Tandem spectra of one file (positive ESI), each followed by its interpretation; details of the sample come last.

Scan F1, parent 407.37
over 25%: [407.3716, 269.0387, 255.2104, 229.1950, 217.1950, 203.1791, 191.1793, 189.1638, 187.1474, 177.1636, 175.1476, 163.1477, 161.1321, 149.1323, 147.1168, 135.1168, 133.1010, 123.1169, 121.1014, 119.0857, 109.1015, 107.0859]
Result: Low-mass fragments fit 149.1323 C11H17+, 147.1168 C11H15+, 135.1168 C10H15+, 109.1015 C8H13+, 107.0859 C8H11+. Retention 7.8 min.

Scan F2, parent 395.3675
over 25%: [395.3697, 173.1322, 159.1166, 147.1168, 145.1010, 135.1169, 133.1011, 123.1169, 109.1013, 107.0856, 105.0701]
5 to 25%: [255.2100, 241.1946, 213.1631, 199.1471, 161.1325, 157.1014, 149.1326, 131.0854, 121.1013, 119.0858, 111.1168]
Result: Low-mass fragments fit 159.1166 C12H15+, 147.1168 C11H15+, 145.1010 C11H13+, 133.1011 C10H13+, 109.1013 C8H13+. Retention 7.8 min.

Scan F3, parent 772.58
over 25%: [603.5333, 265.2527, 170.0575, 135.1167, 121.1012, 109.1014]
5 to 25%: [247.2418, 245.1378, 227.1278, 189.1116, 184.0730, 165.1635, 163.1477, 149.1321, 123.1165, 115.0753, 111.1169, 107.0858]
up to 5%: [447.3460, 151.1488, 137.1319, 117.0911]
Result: Low-mass fragments fit 149.1321 C11H17+, 135.1167 C10H15+, 123.1165 C9H15+, 109.1014 C8H13+, 107.0858 C8H11+. Retention 7.8 min.

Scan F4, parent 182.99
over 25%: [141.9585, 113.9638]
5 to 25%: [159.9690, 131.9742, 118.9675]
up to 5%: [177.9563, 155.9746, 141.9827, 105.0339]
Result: Likely inorganic or metal-containing ion. Retention 7.9 min.

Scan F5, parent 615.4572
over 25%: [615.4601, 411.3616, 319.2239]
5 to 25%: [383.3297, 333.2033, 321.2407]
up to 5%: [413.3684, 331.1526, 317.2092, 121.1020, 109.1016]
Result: Not annotated. Retention 7.9 min.

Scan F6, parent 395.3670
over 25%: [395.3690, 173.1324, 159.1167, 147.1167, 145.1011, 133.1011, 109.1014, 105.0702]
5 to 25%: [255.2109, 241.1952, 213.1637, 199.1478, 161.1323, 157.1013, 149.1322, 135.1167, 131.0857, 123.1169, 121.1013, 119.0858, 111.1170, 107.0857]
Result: Low-mass fragments fit 159.1167 C12H15+, 147.1167 C11H15+, 145.1011 C11H13+, 133.1011 C10H13+, 109.1014 C8H13+. Retention 7.9 min.

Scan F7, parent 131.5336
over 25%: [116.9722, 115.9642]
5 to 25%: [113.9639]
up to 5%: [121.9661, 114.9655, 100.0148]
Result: Likely inorganic or metal-containing ion. Retention 7.9 min.

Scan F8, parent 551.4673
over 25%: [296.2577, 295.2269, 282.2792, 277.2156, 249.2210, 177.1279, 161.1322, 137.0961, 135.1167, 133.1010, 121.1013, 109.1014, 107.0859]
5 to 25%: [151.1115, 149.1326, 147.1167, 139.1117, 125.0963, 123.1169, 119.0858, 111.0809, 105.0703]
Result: Low-mass fragments fit 137.0961 C9H13O+, 135.1167 C10H15+, 133.1010 C10H13+, 109.1014 C8H13+, 107.0859 C8H11+. Retention 8.0 min.

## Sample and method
Instrument: qExactive
Method: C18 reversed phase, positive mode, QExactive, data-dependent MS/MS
Run type: blank
Data set: Fermentation Festival Samples GNPS
Repository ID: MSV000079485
